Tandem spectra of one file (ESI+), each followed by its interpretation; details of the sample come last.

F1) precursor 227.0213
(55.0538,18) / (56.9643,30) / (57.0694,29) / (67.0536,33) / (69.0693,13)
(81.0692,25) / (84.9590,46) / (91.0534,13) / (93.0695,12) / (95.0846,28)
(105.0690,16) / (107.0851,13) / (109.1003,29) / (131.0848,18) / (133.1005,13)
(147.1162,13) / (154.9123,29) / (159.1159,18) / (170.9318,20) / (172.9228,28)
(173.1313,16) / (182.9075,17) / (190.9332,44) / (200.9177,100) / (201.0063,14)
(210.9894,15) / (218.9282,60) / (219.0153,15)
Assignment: By mass alone: 91.0534 C7H7+, 69.0693 C5H9+, 67.0536 C5H7+, 57.0694 C4H9+, 55.0538 C4H7+. No formula scored well. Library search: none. Retention time: 18.5 min.

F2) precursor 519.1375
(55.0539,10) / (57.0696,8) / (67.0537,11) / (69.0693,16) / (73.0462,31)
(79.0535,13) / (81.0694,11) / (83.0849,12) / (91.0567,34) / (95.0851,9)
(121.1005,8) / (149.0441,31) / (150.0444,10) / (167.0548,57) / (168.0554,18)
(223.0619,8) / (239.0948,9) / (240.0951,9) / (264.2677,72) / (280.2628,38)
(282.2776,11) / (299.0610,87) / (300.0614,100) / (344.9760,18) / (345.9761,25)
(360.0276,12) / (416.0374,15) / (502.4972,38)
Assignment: By mass alone: 167.0548 C6H7N4O2+, 121.1005 C9H13+, 95.0851 C7H11+, 83.0849 C6H11+, 81.0694 C6H9+, 79.0535 C6H7+, 69.0693 C5H9+, 67.0537 C5H7+, 57.0696 C4H9+, 55.0539 C4H7+. No formula scored well. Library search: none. Retention time: 18.5 min.

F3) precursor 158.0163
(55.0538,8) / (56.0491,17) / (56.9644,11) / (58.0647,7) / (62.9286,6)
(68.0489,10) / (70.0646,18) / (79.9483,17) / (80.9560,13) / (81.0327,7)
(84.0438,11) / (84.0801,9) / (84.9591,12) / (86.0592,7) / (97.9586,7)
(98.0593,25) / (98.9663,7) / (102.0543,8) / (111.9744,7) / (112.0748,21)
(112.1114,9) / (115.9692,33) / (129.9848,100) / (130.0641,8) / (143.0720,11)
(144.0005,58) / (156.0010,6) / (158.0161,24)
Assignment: Neutral losses: C2H4 to 129.9848, C3H6 to 115.9692. No formula scored well. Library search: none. Retention time: 18.5 min.

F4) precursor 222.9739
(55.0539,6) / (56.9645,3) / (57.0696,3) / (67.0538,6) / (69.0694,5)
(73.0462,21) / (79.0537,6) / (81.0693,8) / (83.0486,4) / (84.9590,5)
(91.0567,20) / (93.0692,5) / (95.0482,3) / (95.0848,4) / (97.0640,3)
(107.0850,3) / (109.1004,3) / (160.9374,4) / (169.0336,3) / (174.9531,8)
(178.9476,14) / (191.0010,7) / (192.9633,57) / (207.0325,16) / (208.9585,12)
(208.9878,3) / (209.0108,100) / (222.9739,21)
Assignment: Neutral losses: CH2O to 192.9633. No formula scored well. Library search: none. Retention time: 18.5 min.

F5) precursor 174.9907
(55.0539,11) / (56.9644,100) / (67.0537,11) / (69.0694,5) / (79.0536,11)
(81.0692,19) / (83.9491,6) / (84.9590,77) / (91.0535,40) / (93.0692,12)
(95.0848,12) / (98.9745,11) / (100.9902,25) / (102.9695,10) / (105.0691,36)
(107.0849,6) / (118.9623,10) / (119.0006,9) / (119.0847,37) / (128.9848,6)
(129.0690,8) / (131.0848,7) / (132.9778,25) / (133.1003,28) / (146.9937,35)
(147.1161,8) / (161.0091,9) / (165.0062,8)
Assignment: Neutral losses: C2H2O3 to 100.9902. No formula scored well. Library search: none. Retention time: 18.5 min.

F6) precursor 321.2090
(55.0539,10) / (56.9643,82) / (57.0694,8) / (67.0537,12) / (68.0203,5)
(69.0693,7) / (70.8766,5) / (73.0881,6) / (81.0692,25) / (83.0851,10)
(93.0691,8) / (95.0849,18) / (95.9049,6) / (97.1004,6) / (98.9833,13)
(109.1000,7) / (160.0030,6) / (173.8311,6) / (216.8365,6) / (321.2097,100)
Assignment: By mass alone: 109.1000 C8H13+, 97.1004 C7H13+, 95.0849 C7H11+, 93.0691 C7H9+, 83.0851 C6H11+, 81.0692 C6H9+, 69.0693 C5H9+, 67.0537 C5H7+, 57.0694 C4H9+, 55.0539 C4H7+. No formula scored well. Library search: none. Retention time: 18.5 min.

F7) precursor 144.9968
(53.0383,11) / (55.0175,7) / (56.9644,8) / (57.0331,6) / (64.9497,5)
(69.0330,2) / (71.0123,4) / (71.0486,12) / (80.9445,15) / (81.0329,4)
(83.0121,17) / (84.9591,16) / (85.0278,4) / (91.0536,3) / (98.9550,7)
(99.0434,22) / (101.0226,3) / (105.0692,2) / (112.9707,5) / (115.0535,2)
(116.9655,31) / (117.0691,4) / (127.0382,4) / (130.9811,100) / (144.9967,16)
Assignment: Reads as inorganic or metal-containing ion. A better scan would help confirm this. Retention time: 18.6 min.

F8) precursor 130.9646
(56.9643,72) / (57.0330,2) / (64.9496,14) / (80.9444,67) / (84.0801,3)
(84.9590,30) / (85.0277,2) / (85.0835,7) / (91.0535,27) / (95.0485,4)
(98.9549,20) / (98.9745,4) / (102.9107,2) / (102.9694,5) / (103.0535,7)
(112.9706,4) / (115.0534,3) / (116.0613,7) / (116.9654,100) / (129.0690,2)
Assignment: Neutral losses: CH2O2 to 84.9590, C2H2O3 to 56.9643. No formula scored well. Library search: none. Retention time: 18.6 min.

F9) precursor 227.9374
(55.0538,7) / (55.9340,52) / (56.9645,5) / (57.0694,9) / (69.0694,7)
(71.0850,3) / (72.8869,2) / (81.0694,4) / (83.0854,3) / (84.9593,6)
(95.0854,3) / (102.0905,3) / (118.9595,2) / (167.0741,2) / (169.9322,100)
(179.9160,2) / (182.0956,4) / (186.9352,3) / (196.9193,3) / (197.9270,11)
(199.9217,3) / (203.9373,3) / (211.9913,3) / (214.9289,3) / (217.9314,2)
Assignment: Reads as inorganic or metal-containing ion. Retention time: 18.6 min.

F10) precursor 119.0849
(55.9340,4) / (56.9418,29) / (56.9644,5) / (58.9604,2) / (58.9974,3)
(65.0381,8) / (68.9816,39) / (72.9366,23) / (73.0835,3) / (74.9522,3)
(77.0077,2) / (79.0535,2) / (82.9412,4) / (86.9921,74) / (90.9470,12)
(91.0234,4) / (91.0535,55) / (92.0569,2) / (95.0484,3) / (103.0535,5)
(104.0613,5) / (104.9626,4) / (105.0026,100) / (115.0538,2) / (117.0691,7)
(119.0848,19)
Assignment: Composition C9H11+; not identified further. May be an in-source fragment. Much of the strong signal is not assigned to this ion. Retention time: 18.5 min.

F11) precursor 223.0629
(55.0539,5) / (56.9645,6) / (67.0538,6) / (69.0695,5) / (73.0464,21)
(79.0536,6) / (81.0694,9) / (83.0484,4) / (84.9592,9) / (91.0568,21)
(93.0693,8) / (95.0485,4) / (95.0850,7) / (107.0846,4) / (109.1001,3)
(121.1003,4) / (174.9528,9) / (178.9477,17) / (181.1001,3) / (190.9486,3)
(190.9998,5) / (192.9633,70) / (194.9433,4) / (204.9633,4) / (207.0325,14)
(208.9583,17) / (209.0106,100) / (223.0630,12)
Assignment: By mass alone: 95.0850 C7H11+, 93.0693 C7H9+, 81.0694 C6H9+, 79.0536 C6H7+, 69.0695 C5H9+, 67.0538 C5H7+, 55.0539 C4H7+. No formula scored well. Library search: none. Retention time: 18.6 min.

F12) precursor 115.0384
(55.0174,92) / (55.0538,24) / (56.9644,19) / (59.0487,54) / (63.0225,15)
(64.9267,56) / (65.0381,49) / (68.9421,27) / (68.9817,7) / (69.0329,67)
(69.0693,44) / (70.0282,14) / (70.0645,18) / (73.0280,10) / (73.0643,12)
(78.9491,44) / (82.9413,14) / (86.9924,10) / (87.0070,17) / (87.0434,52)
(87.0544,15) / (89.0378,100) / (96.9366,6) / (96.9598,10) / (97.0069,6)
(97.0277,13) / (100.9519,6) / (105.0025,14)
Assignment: Neutral losses: CO to 87.0434, C2H4 to 87.0070, CH2O2 to 69.0329, C2H4O2 to 55.0174. By mass alone: 97.0277 C5H5O2+, 87.0434 C4H7O2+, 87.0070 C3H3O3+, 73.0280 C3H5O2+, 70.0282 C3H4NO+, 69.0329 C4H5O+, 65.0381 C5H5+, 63.0225 C5H3+, 59.0487 C3H7O+, 55.0538 C4H7+, 55.0174 C3H3O+. No formula scored well. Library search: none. Retention time: 18.5 min.

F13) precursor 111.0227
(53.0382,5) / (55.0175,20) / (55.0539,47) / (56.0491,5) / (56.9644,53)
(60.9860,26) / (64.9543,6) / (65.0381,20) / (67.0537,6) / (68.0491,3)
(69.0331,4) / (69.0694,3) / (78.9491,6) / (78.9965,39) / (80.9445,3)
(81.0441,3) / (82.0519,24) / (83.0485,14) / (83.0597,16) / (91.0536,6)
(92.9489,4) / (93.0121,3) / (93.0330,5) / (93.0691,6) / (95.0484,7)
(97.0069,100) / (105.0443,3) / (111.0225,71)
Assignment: Neutral losses: CH4O to 78.9965. No formula scored well. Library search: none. Retention time: 18.5 min.

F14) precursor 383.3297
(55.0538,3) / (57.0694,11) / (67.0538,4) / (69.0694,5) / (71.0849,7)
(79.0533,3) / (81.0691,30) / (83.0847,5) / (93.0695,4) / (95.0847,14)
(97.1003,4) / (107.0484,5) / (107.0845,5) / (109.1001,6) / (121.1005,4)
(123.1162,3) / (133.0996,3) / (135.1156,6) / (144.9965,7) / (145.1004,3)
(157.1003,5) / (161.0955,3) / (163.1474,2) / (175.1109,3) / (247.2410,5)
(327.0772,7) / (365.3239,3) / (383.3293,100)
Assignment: Tentatively 3,5-cholestadien-7-one, CC(C)CCCC(C)C1CCC2C3C(=O)C=C4C=CCCC4(C)C3CCC12C or a related isomer (C27H42O, [M+H]+). Likely class: Steroids and steroid derivatives. Retention time: 18.5 min.
Fragment ions: 383.3293: precursor | 247.2410: C18H31+ | 175.1109: C12H15O+ | 163.1474: C12H19+ | 161.0955: C11H13O+ | 157.1003: C12H13+ | 145.1004: C11H13+ | 135.1156: C10H15+ | 133.0996: C10H13+ | 123.1162: C9H15+ | 121.1005: C9H13+ | 109.1001: C8H13+ | 107.0845: C8H11+ | 107.0484: C7H7O+ | 97.1003: C7H13+ | 95.0847: C7H11+ | 93.0695: C7H9+ | 83.0847: C6H11+ | 81.0691: C6H9+ | 79.0533: C6H7+ | 71.0849: C5H11+ | 69.0694: C5H9+ | 67.0538: C5H7+ | 57.0694: C4H9+ | 55.0538: C4H7+
Possible structures for C27H42O [M+H]+ (probability): 3,5-cholestadien-7-one, CC(C)CCCC(C)C1CCC2C3C(=O)C=C4C=CCCC4(C)C3CCC12C 0.41 | CC(C)CCCC(C)C1CCC2C3=CC=C4CC(=O)CCC4(C)C3CCC21C 0.20 | CC(C)CCCC(C)C1CCC2C3=CC(=O)C4CC=CCC4(C)C3CCC21C 0.06 | something else 0.33

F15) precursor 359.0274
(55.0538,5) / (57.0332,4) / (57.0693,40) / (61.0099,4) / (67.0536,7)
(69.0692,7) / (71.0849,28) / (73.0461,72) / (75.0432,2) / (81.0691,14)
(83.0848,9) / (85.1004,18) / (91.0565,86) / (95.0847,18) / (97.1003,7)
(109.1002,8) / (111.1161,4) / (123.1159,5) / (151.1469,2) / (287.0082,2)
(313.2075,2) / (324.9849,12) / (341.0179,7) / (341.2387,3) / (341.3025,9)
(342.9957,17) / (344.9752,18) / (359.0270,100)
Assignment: By mass alone: 123.1159 C9H15+, 109.1002 C8H13+, 97.1003 C7H13+, 95.0847 C7H11+, 85.1004 C6H13+, 83.0848 C6H11+, 81.0691 C6H9+, 71.0849 C5H11+, 69.0692 C5H9+, 67.0536 C5H7+, 57.0693 C4H9+, 55.0538 C4H7+. No formula scored well. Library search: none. Retention time: 18.5 min.

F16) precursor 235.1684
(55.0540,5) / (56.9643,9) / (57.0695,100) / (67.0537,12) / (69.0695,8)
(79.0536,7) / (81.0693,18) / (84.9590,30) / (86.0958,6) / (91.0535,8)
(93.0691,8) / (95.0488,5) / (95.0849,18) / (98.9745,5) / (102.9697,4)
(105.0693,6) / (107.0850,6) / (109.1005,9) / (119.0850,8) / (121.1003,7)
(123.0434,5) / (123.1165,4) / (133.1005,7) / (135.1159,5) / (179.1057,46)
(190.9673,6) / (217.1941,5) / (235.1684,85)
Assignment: Tentatively 3,5-Ditert-butyl-4-hydroxybenzaldehyde, CC(C)(C)c1cc(C=O)cc(C(C)(C)C)c1O or a related isomer (C15H22O2, [M+H]+). Retention time: 18.5 min.
Fragment ions: 235.1684: precursor | 179.1057: C11H15O2+ (C4H8 lost) | 135.1159: C10H15+ | 133.1005: C10H13+ | 123.1165: C9H15+ | 123.0434: C7H7O2+ | 121.1003: C9H13+ | 119.0850: C9H11+ | 109.1005: C8H13+ | 107.0850: C8H11+ | 105.0693: C8H9+ | 95.0849: C7H11+ | 95.0488: C6H7O+ | 93.0691: C7H9+ | 91.0535: C7H7+ | 81.0693: C6H9+ | 79.0536: C6H7+ | 69.0695: C5H9+ | 67.0537: C5H7+ | 57.0695: C4H9+ | 55.0540: C4H7+
Possible structures for C15H22O2 [M+H]+ (probability): 3,5-Ditert-butyl-4-hydroxybenzaldehyde, CC(C)(C)c1cc(C=O)cc(C(C)(C)C)c1O 0.13 | 3,5-Di-tert-butylsalicylaldehyde, CC(C)(C)c1cc(C=O)c(O)c(C(C)(C)C)c1 0.12 | something else 0.75

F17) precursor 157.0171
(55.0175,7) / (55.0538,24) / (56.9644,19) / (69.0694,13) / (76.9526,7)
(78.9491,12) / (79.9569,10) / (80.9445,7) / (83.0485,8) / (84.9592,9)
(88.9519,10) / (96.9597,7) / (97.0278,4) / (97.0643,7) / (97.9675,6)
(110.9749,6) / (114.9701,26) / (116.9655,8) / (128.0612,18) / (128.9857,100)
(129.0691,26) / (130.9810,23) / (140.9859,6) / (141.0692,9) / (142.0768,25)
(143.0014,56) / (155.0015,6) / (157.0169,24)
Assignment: Neutral losses: C2H4 to 128.9857, C3H6 to 114.9701. By mass alone: 83.0485 C5H7O+, 55.0175 C3H3O+. No formula scored well. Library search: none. Retention time: 18.5 min.

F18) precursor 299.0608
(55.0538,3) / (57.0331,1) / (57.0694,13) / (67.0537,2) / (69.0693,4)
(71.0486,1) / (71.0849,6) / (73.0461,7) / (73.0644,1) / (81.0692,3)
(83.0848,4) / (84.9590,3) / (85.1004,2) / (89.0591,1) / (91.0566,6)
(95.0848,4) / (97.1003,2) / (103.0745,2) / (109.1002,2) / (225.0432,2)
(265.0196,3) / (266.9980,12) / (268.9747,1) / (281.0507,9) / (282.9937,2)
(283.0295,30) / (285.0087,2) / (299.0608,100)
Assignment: By mass alone: 97.1003 C7H13+, 95.0848 C7H11+, 85.1004 C6H13+, 83.0848 C6H11+, 81.0692 C6H9+, 71.0849 C5H11+, 69.0693 C5H9+, 67.0537 C5H7+, 57.0694 C4H9+, 55.0538 C4H7+. No formula scored well. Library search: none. Retention time: 18.5 min.

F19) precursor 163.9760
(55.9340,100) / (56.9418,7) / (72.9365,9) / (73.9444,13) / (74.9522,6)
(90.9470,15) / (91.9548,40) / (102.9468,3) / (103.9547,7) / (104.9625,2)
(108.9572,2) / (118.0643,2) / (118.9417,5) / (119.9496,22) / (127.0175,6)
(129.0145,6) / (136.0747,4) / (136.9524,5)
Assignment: Reads as inorganic or metal-containing ion. Retention time: 18.5 min.

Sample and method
Source: Homo sapiens
Instrument: Orbitrap Fusion Lumos
Study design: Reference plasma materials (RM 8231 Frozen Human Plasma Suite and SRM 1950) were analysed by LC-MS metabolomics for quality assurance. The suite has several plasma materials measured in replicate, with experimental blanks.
Method: C18 HSS T3, positive mode
Extract: cold ethanol protein precipitation
Material: plasma (NIST SRM 1950)
Title: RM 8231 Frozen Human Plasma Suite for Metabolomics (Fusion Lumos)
